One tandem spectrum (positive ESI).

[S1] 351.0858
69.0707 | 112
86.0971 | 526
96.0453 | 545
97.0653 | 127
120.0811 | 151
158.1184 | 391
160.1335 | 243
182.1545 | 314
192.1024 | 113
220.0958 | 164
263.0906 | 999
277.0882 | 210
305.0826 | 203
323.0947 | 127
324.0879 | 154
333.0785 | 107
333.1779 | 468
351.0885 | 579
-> Neutral losses: CH2O2 to 305.0826. Small ions: 158.1184 C8H16NO2+, 96.0453 C5H6NO+, 86.0971 C5H12N+. Possible markers: 86.0971 (leucine or isoleucine immonium). tR 10.6 min.

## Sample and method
Source given for the study: cereal vinegar sediment (food)
Acquired on: Q Exactive HF-X
Method: positive mode, HSS T3, Q Exactive HF-X
Material: cereal vinegar sediment
Extract: 80% methanol
Dataset: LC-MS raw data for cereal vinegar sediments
Keywords: cereal vinegar sediment, LC-MS
Accession: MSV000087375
